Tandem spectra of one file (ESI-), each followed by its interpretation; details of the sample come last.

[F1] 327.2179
59.014 5% (C2H3O2-);
111.082 13% (C7H11O-);
169.124 6% (C10H17O2-);
185.119 4% (C10H17O3-);
197.119 49% (C11H17O3-);
199.134 6% (C11H19O3-);
211.134 5% (C12H19O3-);
291.198 4%;
309.208 5% (C18H29O4- loss of H2O);
327.218 100% (C18H31O5- precursor)
Assignment: C18H31O5-; most likely C18H32O5 as [M-H]-. No structure assigned. Class: Fatty Acyls. Collision energy 27.5.

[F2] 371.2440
127.113 29% (C8H15O-);
137.097 12% (C9H13O-);
139.113 21% (C9H15O-);
155.108 39% (C9H15O2-);
157.123 22% (C9H17O2-);
187.134 23% (C10H19O3-);
216.137 16%;
327.254 59% (C19H35O4- loss of CO2);
328.258 7%;
371.244 100% (C20H35O6- precursor)
Assignment: C20H35O6-; most likely C20H36O6 as [M-H]-. No structure assigned. Collision energy 27.5.

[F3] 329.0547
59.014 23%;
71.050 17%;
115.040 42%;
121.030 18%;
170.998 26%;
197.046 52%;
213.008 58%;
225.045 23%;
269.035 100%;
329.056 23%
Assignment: Neutral losses: C2H4O2 to 269.035. Fragments with one fitting formula: 115.040 C5H7O3-, 71.050 C4H7O-, 59.014 C2H3O2-. Candidate ion formulas, none certain: C10H17O10S-, score 0.18. Collision energy 27.5.

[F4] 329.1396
121.030 13% (C7H5O2-);
158.037 14% (C10H6O2-•);
159.045 42% (C10H7O2-);
160.053 100% (C10H8O2-•);
161.061 37% (C10H9O2-);
173.061 12% (C11H9O2-);
175.076 71% (C11H11O2-);
177.056 12% (C10H9O3-);
178.064 33% (C10H10O3-•);
329.139 97% (C19H21O5- precursor)
Assignment: Tentatively Imperanene, COc1cc(C=CC(CO)Cc2ccc(O)c(OC)c2)ccc1O or a related isomer (C19H22O5, [M-H]-). Collision energy 27.5.
Possible structures for C19H22O5 [M-H]- (probability): Imperanene, COc1cc(C=CC(CO)Cc2ccc(O)c(OC)c2)ccc1O (35%) | not listed (65%)

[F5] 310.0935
121.030 100% (C7H5O2-);
122.033 3%;
148.041 71% (C8H6NO2-)
Assignment: Tentatively N#CCc1ccc(O)c(OC2OC(CO)C(O)C(O)C2O)c1 or a related isomer (C14H17NO7, [M-H]-). Collision energy 27.5.

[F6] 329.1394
121.030 16% (C7H5O2-);
158.038 13% (C10H6O2-•);
159.045 44% (C10H7O2-);
160.053 98% (C10H8O2-•);
161.061 41% (C10H9O2-);
164.048 11% (C9H8O3-•);
175.077 71% (C11H11O2-);
177.056 18% (C10H9O3-);
178.064 34% (C10H10O3-•);
329.139 100% (C19H21O5- precursor)
Assignment: Tentatively Imperanene, COc1cc(C=CC(CO)Cc2ccc(O)c(OC)c2)ccc1O or a related isomer (C19H22O5, [M-H]-). Collision energy 27.5.
Possible structures for C19H22O5 [M-H]- (probability): Imperanene, COc1cc(C=CC(CO)Cc2ccc(O)c(OC)c2)ccc1O (35%) | not listed (65%)

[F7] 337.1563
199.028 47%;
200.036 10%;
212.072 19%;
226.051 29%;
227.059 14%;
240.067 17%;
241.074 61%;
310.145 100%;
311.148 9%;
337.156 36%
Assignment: Neutral losses: HCN to 310.145. Candidate ion formulas, none certain: C20H21N2O3-, score 0.60. The first would be C20H22N2O3 as [M-H]-. Assuming C20H21N2O3-: main product ions: 310.145 C19H20NO3-, 240.067 C14H10NO3-, 226.051 C13H8NO3-, 212.072 C13H10NO2-, 200.036 C11H6NO3-. Collision energy 27.5.

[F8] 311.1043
135.045 20% (C8H7O2-);
148.041 61% (C8H6NO2-);
149.009 15%;
149.046 16%;
179.035 14% (C9H7O4-);
207.069 18% (C14H9NO-•);
208.077 34% (C14H10NO-);
233.072 18% (C15H9N2O- loss of C2H6O3);
236.072 100% (C15H10NO2- loss of C2H5NO2);
279.078 18% (C16H11N2O3- loss of CH4O)
Assignment: Best ion formula, uncertain: C17H15N2O4-. Collision energy 27.5.

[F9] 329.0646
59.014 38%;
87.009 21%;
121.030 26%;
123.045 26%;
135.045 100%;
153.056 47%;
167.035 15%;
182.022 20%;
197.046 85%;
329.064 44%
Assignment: Candidate ion formulas, none certain: C10H18O10P-, score 0.82; C11H18ClO9-, score 0.09. Assuming C10H18O10P-: fragments: 197.046 C9H9O5-, 167.035 C8H7O4-, 153.056 C8H9O3-, 135.045 C8H7O2-, 123.045 C7H7O2-, 121.030 C7H5O2-, 87.009 C3H3O3-, 59.014 C2H3O2-. Collision energy 27.5.

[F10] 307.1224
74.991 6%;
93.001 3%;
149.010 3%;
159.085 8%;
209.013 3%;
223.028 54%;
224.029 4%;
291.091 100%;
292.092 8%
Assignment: Candidate ion formulas, none certain: C13H23O6S-, score 0.81. The first would be C13H24O6S as [M-H]-. Assuming C13H23O6S-: main product ions: 291.091 C12H19O6S-, 223.028 C7H11O6S-, 159.085 C8H15OS-, 74.991 C2H3OS-. Collision energy 27.5.

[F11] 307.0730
135.045 9%;
179.035 9% (C9H7O4-);
221.048 9%;
249.043 51%;
263.046 6%;
263.108 6%;
264.054 7%;
292.049 100%;
293.053 7%;
307.072 100% (C17H11N2O4- precursor)
Assignment: C17H11N2O4-; most likely C17H12N2O4 as [M-H]-. No structure assigned. Collision energy 27.5.

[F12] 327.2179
57.035 4% (C3H5O-);
71.014 3% (C3H3O2-);
71.050 3% (C4H7O-);
85.030 13% (C4H5O2-);
97.066 7% (C6H9O-);
171.103 7% (C9H15O3-);
183.139 19% (C11H19O2-);
211.134 12% (C12H19O3-);
291.198 5% (C18H27O3- loss of 2 H2O);
327.218 100% (C18H31O5- precursor)
Assignment: C18H31O5-; most likely C18H32O5 as [M-H]-. No structure assigned. Class: Fatty Acyls. Collision energy 27.5.

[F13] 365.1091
59.014 11% (C2H3O2-);
71.014 6% (C3H3O2-);
87.009 4%;
89.025 100% (C3H5O3-);
93.035 3%;
111.045 3%;
113.025 3%
Assignment: C14H21O11-; most likely C14H22O11 as [M-H]-. No structure assigned. Collision energy 27.5.

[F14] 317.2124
61.988 2%;
177.019 4%;
205.087 4% (C12H13O3-);
219.175 26% (C15H23O- loss of C5H6O2);
220.178 2%;
233.082 7%;
263.165 4% (C16H23O3- loss of C4H6);
273.222 5% (C19H29O- loss of CO2);
302.152 7%;
317.212 100% (C20H29O3- precursor)
Assignment: C20H29O3-; most likely C20H30O3 as [M-H]-. No structure assigned. Collision energy 27.5.

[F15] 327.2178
155.144 4% (C10H19O-);
183.139 6% (C11H19O2-);
199.134 6% (C11H19O3-);
211.134 4%;
229.145 100% (C12H21O4- loss of C6H10O);
230.148 5%;
309.207 9% (C18H29O4- loss of H2O);
327.218 5% (C18H31O5- precursor)
Assignment: C18H31O5-; most likely C18H32O5 as [M-H]-. No structure assigned. Class: Fatty Acyls. Collision energy 27.5.

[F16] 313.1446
189.020 4%;
190.027 5% (C10H6O4-•);
199.077 29% (C13H11O2-);
203.035 4% (C11H7O4-);
225.056 5% (C14H9O3- loss of C5H12O);
227.072 6% (C14H11O3- loss of C5H10O);
229.051 11% (C13H9O4- loss of C6H12);
243.066 30% (C14H11O4- loss of C5H10);
244.074 9% (C14H12O4-•);
313.145 100% (C19H21O4- precursor)
Assignment: Tentatively 8-geranylesculetin, CC(C)=CCCC(C)=CCc1c(O)c(O)cc2ccc(=O)oc12 or a related isomer (C19H22O4, [M-H]-). Class: Prenol lipids. Collision energy 27.5.
Possible structures for C19H22O4 [M-H]- (probability): 8-geranylesculetin, CC(C)=CCCC(C)=CCc1c(O)c(O)cc2ccc(=O)oc12 (13%) | 8-(3,7-dimethylocta-2,6-dienyl)-5,7-dihydroxychromen-2-one, CC(C)=CCCC(C)=CCc1c(O)cc(O)c2ccc(=O)oc12 (3%) | not listed (84%)

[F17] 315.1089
123.045 74% (C7H7O2-);
153.056 100% (C8H9O3-)
Assignment: Tentatively Cimidahurinine, OCCc1ccc(O)c(OC2OC(CO)C(O)C(O)C2O)c1 or a related isomer (C14H20O8, [M-H]-). Class: Organooxygen compounds. Collision energy 27.5.
Possible structures for C14H20O8 [M-H]- (probability): 2-Hydroxy-4-(2-hydroxyethyl)phenyl-beta-D-glucopyranoside, OCCc1ccc(OC2OC(CO)C(O)C(O)C2O)c(O)c1 (10%) | Cimidahurinine, OCCc1ccc(O)c(OC2OC(CO)C(O)C(O)C2O)c1 (5%) | not listed (85%)

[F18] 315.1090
109.030 4%;
123.045 85% (C7H7O2-);
153.056 100% (C8H9O3-);
154.059 4%;
315.109 3% (C14H19O8- precursor)
Assignment: Tentatively Cimidahurinine, OCCc1ccc(O)c(OC2OC(CO)C(O)C(O)C2O)c1 or a related isomer (C14H20O8, [M-H]-). Class: Organooxygen compounds. Collision energy 27.5.
Possible structures for C14H20O8 [M-H]- (probability): 2-Hydroxy-4-(2-hydroxyethyl)phenyl-beta-D-glucopyranoside, OCCc1ccc(OC2OC(CO)C(O)C(O)C2O)c(O)c1 (10%) | Cimidahurinine, OCCc1ccc(O)c(OC2OC(CO)C(O)C(O)C2O)c1 (5%) | not listed (85%)

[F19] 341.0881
134.038 3%;
135.045 98% (C8H7O2-);
136.049 4%;
161.024 4%;
179.035 100% (C9H7O4-);
180.039 4%;
281.067 3%
Assignment: Likely Caffeic acid 3-glucoside, O=C(O)C=Cc1ccc(O)c(OC2OC(CO)C(O)C(O)C2O)c1 or a close isomer (C15H18O9, [M-H]-). Class: Organooxygen compounds. Collision energy 27.5.
Possible structures for C15H18O9 [M-H]- (probability): Glucocaffeic acid, O=C(O)C=Cc1ccc(OC2OC(CO)C(O)C(O)C2O)c(O)c1 (10%) | Caffeic acid hexoside, O=C(C=Cc1ccc(O)c(O)c1)OC1OC(CO)C(O)C(O)C1O (10%) | Caffeic acid 3-glucoside, O=C(O)C=Cc1ccc(O)c(OC2OC(CO)C(O)C(O)C2O)c1 (6%) | not listed (74%)

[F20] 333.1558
59.014 31% (C2H3O2-);
71.014 12% (C3H3O2-);
89.025 9% (C3H5O3-);
101.025 10% (C4H5O3-);
108.022 92% (C6H4O2-•);
136.017 100% (C7H4O3-•);
139.113 15% (C9H15O-);
180.007 14%;
201.114 42% (C10H17O4-);
289.145 51%
Assignment: C15H25O8-; most likely C15H26O8 as [M-H]-. No structure assigned. Collision energy 27.5.

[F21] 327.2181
59.014 5% (C2H3O2-);
111.082 7% (C7H11O-);
169.124 5% (C10H17O2-);
171.103 6% (C9H15O3-);
197.118 44% (C11H17O3-);
199.134 7% (C11H19O3-);
211.134 6% (C12H19O3-);
291.197 3% (C18H27O3- loss of 2 H2O);
309.207 4% (C18H29O4- loss of H2O);
327.218 100% (C18H31O5- precursor)
Assignment: C18H31O5-; most likely C18H32O5 as [M-H]-. No structure assigned. Class: Fatty Acyls. Collision energy 27.5.

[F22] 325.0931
59.014 15% (C2H3O2-);
87.009 4%;
117.035 21% (C8H5O-);
119.050 5% (C8H7O-);
134.038 11% (C8H6O2-•);
145.030 100% (C9H5O2-);
146.033 4%;
163.040 8% (C9H7O3-);
193.051 15% (C10H9O4-);
325.092 4% (C15H17O8- precursor)
Assignment: Tentatively O=C(C=Cc1ccc(O)cc1)OC1C(O)OC(CO)C(O)C1O or a related isomer (C15H18O8, [M-H]-). Class: Cinnamic acids and derivatives. Collision energy 27.5.
Possible structures for C15H18O8 [M-H]- (probability): O=C(C=Cc1ccc(O)cc1)OC1C(O)OC(CO)C(O)C1O (22%) | O=C(C=Cc1ccc(O)cc1)OC1C(CO)OC(O)C(O)C1O (3%) | not listed (75%)

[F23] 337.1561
144.046 21% (C9H6NO-);
159.033 4%;
183.033 41%;
184.041 33% (C11H6NO2-);
210.056 23% (C13H8NO2-);
211.064 26% (C13H9NO2-•);
225.079 6%;
310.145 100% (C19H20NO3- loss of HCN);
311.148 12%;
337.156 33% (C20H21N2O3- precursor)
Assignment: C20H21N2O3-; most likely C20H22N2O3 as [M-H]-. No structure assigned. Collision energy 27.5.

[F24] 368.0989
146.025 4%;
147.033 25% (C8H5NO2-•);
174.020 4%;
191.022 4%;
206.046 100% (C10H8NO4-);
207.049 5%;
368.099 3% (C16H18NO9- precursor)
Assignment: C16H18NO9-; most likely C16H19NO9 as [M-H]-. No structure assigned. Collision energy 27.5.

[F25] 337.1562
182.061 5% (C12H8NO-);
183.033 64%;
184.039 5%;
196.041 28%;
210.056 52% (C13H8NO2-);
211.064 95% (C13H9NO2-•);
212.067 6%;
310.145 100% (C19H20NO3- loss of HCN);
311.149 8%;
337.156 30% (C20H21N2O3- precursor)
Assignment: C20H21N2O3-; most likely C20H22N2O3 as [M-H]-. No structure assigned. Collision energy 27.5.

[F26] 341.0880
59.014 5% (C2H3O2-);
89.025 3%;
134.038 5%;
135.045 100% (C8H7O2-);
136.049 4%;
161.025 4%;
179.035 96% (C9H7O4-);
180.038 4%;
341.087 10% (C15H17O9- precursor)
Assignment: Likely Caffeic acid 3-glucoside, O=C(O)C=Cc1ccc(O)c(OC2OC(CO)C(O)C(O)C2O)c1 or a close isomer (C15H18O9, [M-H]-). Class: Organooxygen compounds. Collision energy 27.5.
Possible structures for C15H18O9 [M-H]- (probability): Glucocaffeic acid, O=C(O)C=Cc1ccc(OC2OC(CO)C(O)C(O)C2O)c(O)c1 (10%) | Caffeic acid hexoside, O=C(C=Cc1ccc(O)c(O)c1)OC1OC(CO)C(O)C(O)C1O (10%) | Caffeic acid 3-glucoside, O=C(O)C=Cc1ccc(O)c(OC2OC(CO)C(O)C(O)C2O)c1 (6%) | not listed (74%)

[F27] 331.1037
110.001 7%;
125.025 7% (C6H5O3-);
137.996 8%;
152.011 3%;
153.020 100% (C7H5O4-);
154.025 5%;
167.035 11% (C8H7O4-);
168.043 56% (C8H8O4-•);
169.051 9% (C8H9O4-);
331.103 5% (C14H19O9- precursor)
Assignment: Tentatively Koaburaside, COc1cc(OC2OC(CO)C(O)C(O)C2O)cc(OC)c1O or a related isomer (C14H20O9, [M-H]-). Class: Organooxygen compounds. Collision energy 27.5.
Possible structures for C14H20O9 [M-H]- (probability): Koaburaside, COc1cc(OC2OC(CO)C(O)C(O)C2O)cc(OC)c1O (41%) | Leonuriside A, COc1cc(O)cc(OC)c1OC1OC(CO)C(O)C(O)C1O (7%) | not listed (52%)

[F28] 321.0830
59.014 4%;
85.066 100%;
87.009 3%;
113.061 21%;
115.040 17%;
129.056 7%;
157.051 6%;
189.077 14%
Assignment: Candidate ion formulas, none certain: C12H17O10-, score 0.89. The first would be C12H18O10 as [M-H]-. Assuming C12H17O10-: assigned ions: 189.077 C8H13O5-, 157.051 C7H9O4-, 129.056 C6H9O3-, 115.040 C5H7O3-, 113.061 C6H9O2-, 85.066 C5H9O-. Collision energy 27.5.

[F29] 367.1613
59.014 9% (C2H3O2-);
61.988 4%;
71.014 5% (C3H3O2-);
71.050 21% (C4H7O-);
97.030 5% (C5H5O2-);
115.040 100% (C5H7O3-);
161.045 4%
Assignment: C15H27O10-; most likely C15H28O10 as [M-H]-. No structure assigned. Collision energy 27.5.

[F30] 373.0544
59.014 4%;
78.959 52% (O3P-);
96.970 100% (H2O4P-);
178.027 6%;
193.051 10% (C10H9O4-)
Assignment: Best ion formula, uncertain: C11H18O12P-. Collision energy 27.5.

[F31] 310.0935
121.030 100% (C7H5O2-);
148.041 54% (C8H6NO2-)
Assignment: Tentatively N#CCc1ccc(O)c(OC2OC(CO)C(O)C(O)C2O)c1 or a related isomer (C14H17NO7, [M-H]-). Collision energy 27.5.

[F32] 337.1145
59.014 6% (C2H3O2-);
85.066 100% (C5H9O-);
113.061 23% (C6H9O2-);
115.040 18% (C5H7O3-);
129.056 6% (C6H9O3-);
149.061 4%;
157.051 6% (C7H9O4-);
189.077 14% (C8H13O5-)
Assignment: C13H21O10-; most likely C13H22O10 as [M-H]-. No structure assigned. Collision energy 27.5.

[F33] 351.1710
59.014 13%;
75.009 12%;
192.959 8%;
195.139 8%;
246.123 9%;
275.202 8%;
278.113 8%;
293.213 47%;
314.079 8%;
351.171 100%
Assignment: Fragments with one fitting formula: 75.009 C2H3O3-, 59.014 C2H3O2-. Collision energy 27.5.

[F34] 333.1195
59.014 18% (C2H3O2-);
71.014 5% (C3H3O2-);
87.009 5% (C3H3O3-);
139.113 46% (C9H15O-);
155.108 13% (C9H15O2-);
171.103 5% (C9H15O3-);
201.114 100% (C10H17O4-);
202.116 5%;
217.108 5% (C10H17O5-);
291.146 11%
Assignment: Best ion formula, uncertain: C14H21O9-. Collision energy 27.5.

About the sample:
Organism listed for the study: Clematis chinensis
Instrument: Q Exactive
Dataset: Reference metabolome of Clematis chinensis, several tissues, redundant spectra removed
